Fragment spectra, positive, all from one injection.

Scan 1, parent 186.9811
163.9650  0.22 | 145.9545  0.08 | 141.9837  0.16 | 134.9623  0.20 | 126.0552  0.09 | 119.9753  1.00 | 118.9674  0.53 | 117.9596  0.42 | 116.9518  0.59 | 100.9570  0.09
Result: Reads as inorganic or metal-containing ion. (p = 0.80). Observed at 367 s.

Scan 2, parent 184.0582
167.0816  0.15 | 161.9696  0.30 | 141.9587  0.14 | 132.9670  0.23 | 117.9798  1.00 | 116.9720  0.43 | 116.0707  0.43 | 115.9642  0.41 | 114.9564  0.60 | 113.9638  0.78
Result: Ion formula probably C6H11NNaO4+. A better scan would help confirm this. Much of the strong signal is not assigned to this ion. Observed at 362 s.

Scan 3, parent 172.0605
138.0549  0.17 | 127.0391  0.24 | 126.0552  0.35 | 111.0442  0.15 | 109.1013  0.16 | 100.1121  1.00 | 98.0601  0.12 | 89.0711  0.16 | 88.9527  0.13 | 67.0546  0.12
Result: Composition C7H10NO4+; not identified further. Another ion of the same compound would help confirm this. Observed at 229 s.

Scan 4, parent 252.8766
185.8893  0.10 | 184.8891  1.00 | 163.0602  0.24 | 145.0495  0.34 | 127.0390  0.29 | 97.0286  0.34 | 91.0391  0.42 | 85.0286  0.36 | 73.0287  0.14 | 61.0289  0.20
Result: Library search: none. No formula scored well. Observed at 406 s.

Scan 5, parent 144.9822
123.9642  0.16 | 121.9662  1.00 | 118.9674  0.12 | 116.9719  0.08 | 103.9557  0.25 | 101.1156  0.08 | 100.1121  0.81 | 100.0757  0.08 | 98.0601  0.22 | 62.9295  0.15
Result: Reads as inorganic or metal-containing ion. A better scan would help confirm this. (p = 0.78). Observed at 359 s.

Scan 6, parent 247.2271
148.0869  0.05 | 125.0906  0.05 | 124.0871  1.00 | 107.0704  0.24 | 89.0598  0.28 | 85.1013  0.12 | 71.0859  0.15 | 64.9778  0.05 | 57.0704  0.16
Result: Composition C14H31O3+; not identified further. Another ion of the same compound would help confirm this. Observed at 312 s.

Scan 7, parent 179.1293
179.1293  0.09 C9H15N4+ precursor | 161.0823  0.08 | 138.1028  0.10 C7H12N3+ (C2H3N lost) | 137.0824  1.00 C6H9N4+ (C3H6 lost) | 136.0871  0.09 C7H10N3+ (C2H5N lost) | 99.0554  0.11 | 97.0761  0.08 C5H9N2+ (C4H6N2 lost) | 97.0398  0.14 | 95.0605  0.20 C5H7N2+ (C4H8N2 lost) | 56.0136  0.09
Result: Ion C9H15N4+, likely [M+H]+ of C9H14N4; structure open. (p = 0.70). Observed at 461 s.

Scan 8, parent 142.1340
142.1340  0.25 C7H16N3+ precursor | 125.1075  0.64 C7H13N2+ (NH3 lost) | 100.0506  1.00 | 98.0713  0.24 C4H8N3+ (C3H8 lost) | 97.0762  0.46 C5H9N2+ (C2H7N lost) | 95.0605  0.36 | 84.0810  0.71 C5H10N+ (C2H6N2 lost) | 70.0655  0.23 C4H8N+ (C3H8N2 lost) | 59.0609  0.96 C2H7N2+ (C5H9N lost) | 56.0500  0.53 C3H6N+ (C4H10N2 lost)
Result: Composition C7H16N3+; not identified further. (p = 0.96). Observed at 468 s.

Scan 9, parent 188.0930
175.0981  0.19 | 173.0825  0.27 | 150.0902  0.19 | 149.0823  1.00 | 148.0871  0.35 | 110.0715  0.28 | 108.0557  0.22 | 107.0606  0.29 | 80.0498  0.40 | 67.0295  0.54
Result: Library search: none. Ranked ion formulas (unconfirmed): C9H10N5+, score 0.55. If C9H10N5+: assigned ions: 149.0823 C7H9N4+, 148.0871 C8H10N3+, 110.0715 C5H8N3+, 108.0557 C5H6N3+, 107.0606 C6H7N2+, 80.0498 C5H6N+, 67.0295 C3H3N2+. Observed at 482 s.

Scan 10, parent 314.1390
287.1117  0.07 | 286.1074  0.37 C16H16NO4+ (C2H4 lost) | 279.2329  0.07 | 276.1199  0.05 | 269.1001  0.18 | 268.0970  1.00 C16H14NO3+ (C2H6O lost) | 212.9893  0.05 | 138.9515  0.05 | 127.1119  0.05 C8H15O+ | 81.0342  0.05 C5H5O+
Result: [M+H]+ of C18H19NO4, probably Coumarin 314, CCOC(=O)c1cc2cc3c4c(c2oc1=O)CCCN4CCC3. Class: Coumarins and derivatives. A better scan would help confirm this. (p = 0.84). Observed at 268 s.
Possible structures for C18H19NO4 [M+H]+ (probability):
  Coumarin 314, CCOC(=O)c1cc2cc3c4c(c2oc1=O)CCCN4CCC3, p=84%
  none of these, p=16%

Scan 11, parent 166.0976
166.0976  0.23 C8H12N3O+ precursor | 126.0550  0.13 | 125.9863  0.10 | 125.0711  0.24 C6H9N2O+ (C2H3N lost) | 124.0871  0.67 C6H10N3+ (C2H2O lost) | 107.0604  0.14 C6H7N2+ (C2H5NO lost) | 102.9704  0.18 | 84.9599  1.00 | 83.0606  0.24 C4H7N2+ (C4H5NO lost) | 59.0609  0.12 C2H7N2+
Result: Ion C8H12N3O+, likely [M+H]+ of C8H11N3O; structure open. (p = 0.84). Observed at 381 s.
Possible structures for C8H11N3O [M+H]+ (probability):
  N-(2,4-diaminophenyl)acetamide, CC(=O)Nc1ccc(N)cc1N, p=8%
  CC(=O)Nc1cnc(C)nc1C (in silico), p=5%
  N-(2,5-dimethylpyrimidin-4-yl)acetamide, CC(=O)Nc1nc(C)ncc1C (in silico), p=3%
  none of these, p=84%

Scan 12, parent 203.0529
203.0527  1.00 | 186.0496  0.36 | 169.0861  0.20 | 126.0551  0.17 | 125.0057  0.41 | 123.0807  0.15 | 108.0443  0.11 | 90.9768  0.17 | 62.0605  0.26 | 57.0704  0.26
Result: Ion formula probably C12H11OS+. This spectrum alone may not be enough to confirm it. Observed at 213 s.

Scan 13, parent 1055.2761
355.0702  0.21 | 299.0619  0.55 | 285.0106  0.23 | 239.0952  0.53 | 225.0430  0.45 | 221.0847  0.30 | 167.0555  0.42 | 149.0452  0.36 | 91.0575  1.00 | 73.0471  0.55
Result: Reads as siloxane background ion. (p = 0.95). Observed at 459 s.

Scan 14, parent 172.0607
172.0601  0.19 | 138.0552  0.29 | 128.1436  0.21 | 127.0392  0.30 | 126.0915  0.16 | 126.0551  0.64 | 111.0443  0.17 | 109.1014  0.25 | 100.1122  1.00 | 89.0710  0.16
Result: Composition C7H10NO4+; not identified further. Another ion of the same compound would help confirm this. Observed at 205 s.

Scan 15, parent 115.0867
115.0867  0.10 C5H11N2O+ precursor | 98.0966  0.38 | 97.0761  0.29 C5H9N2+ (H2O lost) | 74.0968  1.00 | 73.0764  0.92 C3H9N2+ (C2H2O lost) | 72.0811  0.30 C4H10N+ (HNCO lost) | 70.0655  0.18 C4H8N+ (CH3NO lost) | 67.0295  0.10 C3H3N2+ (C2H8O lost) | 59.0609  0.11 C2H7N2+ (C3H4O lost) | 56.0500  0.29 C3H6N+ (C2H5NO lost)
Result: Ion C5H11N2O+, likely [M+H]+ of C5H10N2O; structure open. (p = 0.93). Observed at 435 s.

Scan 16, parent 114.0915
114.0915  1.00 C6H12NO+ precursor | 96.0808  0.06 C6H10N+ (H2O lost) | 86.0602  0.03 C4H8NO+ (C2H4 lost) | 84.0810  0.03 C5H10N+ (CH2O lost) | 74.0967  0.19 | 72.0811  0.17 C4H10N+ (C2H2O lost) | 70.0655  0.04 C4H8N+ (C2H4O lost) | 69.0702  0.04 C5H9+ (CH3NO lost) | 69.0451  0.05 | 55.0548  0.04 C4H7+ (C2H5NO lost)
Result: Ion C6H12NO+, likely [M+H]+ of C6H11NO; structure open. (p = 0.84). Observed at 377 s.
Possible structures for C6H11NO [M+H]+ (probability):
  3-iminohexan-2-one, CCCC(=N)C(C)=O, p=8%
  2-Acetylpyrrolidine, CC(=O)C1CCCN1, p=5%
  5-iminohexan-2-one, CC(=N)CCC(C)=O, p=3%
  none of these, p=84%

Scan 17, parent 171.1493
171.1492  0.31 C9H19N2O+ precursor | 153.0661  0.16 | 141.0659  0.05 | 127.0391  0.07 | 126.0551  0.26 | 111.0553  0.06 | 100.1122  1.00 C6H14N+ (C3H5NO lost) | 98.0601  0.11 C5H8NO+ (C4H11N lost) | 89.0711  0.30 C3H9N2O+ (C6H10 lost) | 72.0447  0.18 C3H6NO+ (C6H13N lost)
Result: Ion C9H19N2O+, likely [M+H]+ of C9H18N2O; structure open. (p = 0.85). Observed at 379 s.

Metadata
Instrument: Q Exactive
Run type: blank
Method: no injection blank
Accession: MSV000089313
